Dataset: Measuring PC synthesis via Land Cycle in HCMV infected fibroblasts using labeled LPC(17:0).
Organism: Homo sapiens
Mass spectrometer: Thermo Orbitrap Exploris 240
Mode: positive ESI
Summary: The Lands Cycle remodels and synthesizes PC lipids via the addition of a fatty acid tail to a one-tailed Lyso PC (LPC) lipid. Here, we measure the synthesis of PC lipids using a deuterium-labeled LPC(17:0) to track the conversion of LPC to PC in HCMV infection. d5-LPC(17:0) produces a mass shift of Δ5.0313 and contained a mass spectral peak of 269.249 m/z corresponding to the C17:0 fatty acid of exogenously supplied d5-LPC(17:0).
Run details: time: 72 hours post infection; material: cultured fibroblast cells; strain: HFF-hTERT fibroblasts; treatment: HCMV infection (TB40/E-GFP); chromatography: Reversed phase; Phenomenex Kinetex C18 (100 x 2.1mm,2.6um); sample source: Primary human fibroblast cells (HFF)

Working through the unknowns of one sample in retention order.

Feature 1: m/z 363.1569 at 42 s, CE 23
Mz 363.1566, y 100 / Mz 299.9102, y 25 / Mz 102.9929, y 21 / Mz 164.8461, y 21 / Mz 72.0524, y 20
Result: Ion formula probably C21H24NaO4+. This ion alone may not settle the call.

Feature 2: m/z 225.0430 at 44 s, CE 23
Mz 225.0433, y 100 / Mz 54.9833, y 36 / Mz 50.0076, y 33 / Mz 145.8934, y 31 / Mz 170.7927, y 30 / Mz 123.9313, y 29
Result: Reads as inorganic or metal-containing ion. Estimated probability 0.65.

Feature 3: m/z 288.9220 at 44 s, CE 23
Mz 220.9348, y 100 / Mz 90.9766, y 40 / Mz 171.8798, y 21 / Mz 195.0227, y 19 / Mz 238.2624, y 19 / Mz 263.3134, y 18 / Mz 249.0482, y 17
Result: Reads as inorganic or metal-containing ion. This scan alone may not settle the call. Estimated probability 0.78.

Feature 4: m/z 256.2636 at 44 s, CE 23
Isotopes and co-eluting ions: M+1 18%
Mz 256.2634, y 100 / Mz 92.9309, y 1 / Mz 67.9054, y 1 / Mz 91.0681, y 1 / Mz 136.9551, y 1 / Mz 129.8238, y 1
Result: Ion formula probably C16H34NO+.

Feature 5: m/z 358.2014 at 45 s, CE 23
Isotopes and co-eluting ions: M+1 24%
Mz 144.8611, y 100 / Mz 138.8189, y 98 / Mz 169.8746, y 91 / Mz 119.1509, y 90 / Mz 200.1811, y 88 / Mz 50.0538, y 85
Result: Ion formula probably C21H28NO4+. This scan alone may not settle the call. Much of the strong signal is not assigned to this ion.

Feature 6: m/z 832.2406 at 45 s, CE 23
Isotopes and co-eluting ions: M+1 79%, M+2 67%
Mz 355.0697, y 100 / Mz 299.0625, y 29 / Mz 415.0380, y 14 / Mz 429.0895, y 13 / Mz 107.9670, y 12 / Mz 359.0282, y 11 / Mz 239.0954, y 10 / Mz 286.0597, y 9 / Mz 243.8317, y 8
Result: Reads as siloxane background ion. Estimated probability 0.95.

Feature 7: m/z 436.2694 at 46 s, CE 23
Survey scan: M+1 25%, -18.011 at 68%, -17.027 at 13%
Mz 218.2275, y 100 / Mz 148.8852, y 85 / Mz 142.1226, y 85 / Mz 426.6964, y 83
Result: Ion formula probably C24H38NO6+. This scan alone may not settle the call. Much of the strong signal is not assigned to this ion.

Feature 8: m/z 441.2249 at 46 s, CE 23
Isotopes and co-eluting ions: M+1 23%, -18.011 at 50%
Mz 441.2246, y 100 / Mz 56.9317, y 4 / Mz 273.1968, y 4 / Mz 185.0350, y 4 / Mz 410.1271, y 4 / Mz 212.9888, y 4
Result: Ion formula probably C24H34NaO6+. This ion alone may not settle the call.

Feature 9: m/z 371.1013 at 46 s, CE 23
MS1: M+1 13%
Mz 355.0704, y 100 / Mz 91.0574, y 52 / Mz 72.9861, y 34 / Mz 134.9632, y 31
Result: Reads as siloxane background ion. This scan alone may not settle the call. Estimated probability 0.93.

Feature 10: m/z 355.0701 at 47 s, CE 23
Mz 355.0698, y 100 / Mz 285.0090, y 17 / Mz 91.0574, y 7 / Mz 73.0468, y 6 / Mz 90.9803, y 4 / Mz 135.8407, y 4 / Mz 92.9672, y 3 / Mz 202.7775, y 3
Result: Reads as siloxane background ion. Estimated probability 0.95.

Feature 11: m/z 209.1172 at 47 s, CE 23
Mz 209.1173, y 100, id precursor / Mz 135.0804, y 87, id C9H11O+ loss of C3H6O2 / Mz 76.9560, y 6 / Mz 72.1068, y 5 / Mz 70.9662, y 5
Result: C12H17O3+; most likely C12H16O3 as [M+H]+. No structure assigned. Estimated probability 0.72.

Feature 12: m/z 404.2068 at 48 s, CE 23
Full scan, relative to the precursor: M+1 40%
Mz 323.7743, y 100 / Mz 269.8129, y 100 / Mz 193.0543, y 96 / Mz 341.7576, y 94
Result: Ion formula probably C22H30NO6+. This scan alone may not settle the call. Much of the strong signal is not assigned to this ion.

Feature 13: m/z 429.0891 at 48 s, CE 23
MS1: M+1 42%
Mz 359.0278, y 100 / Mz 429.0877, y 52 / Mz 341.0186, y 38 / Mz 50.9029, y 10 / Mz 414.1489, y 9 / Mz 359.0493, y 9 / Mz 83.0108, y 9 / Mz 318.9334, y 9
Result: Reads as siloxane background ion. Estimated probability 0.95.

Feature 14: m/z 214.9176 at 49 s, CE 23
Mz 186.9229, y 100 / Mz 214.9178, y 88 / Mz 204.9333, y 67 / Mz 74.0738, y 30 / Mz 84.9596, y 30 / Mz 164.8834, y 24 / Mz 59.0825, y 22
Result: Reads as inorganic or metal-containing ion. Estimated probability 0.80.

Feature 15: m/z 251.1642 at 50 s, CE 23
Mz 251.1642, y 100, id precursor / Mz 135.0808, y 49, id C9H11O+ / Mz 88.9782, y 25
Result: Ion formula probably C15H23O3+. This scan alone may not settle the call. Estimated probability 0.83. The spectrum may be mixed.

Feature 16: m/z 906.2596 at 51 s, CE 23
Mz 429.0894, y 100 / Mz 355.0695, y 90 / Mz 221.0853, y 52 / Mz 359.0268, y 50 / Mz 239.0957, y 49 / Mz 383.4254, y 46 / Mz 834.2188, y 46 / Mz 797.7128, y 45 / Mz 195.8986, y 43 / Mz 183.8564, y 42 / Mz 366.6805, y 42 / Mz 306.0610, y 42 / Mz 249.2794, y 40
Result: Reads as siloxane background ion. This scan alone may not settle the call. Estimated probability 0.93.
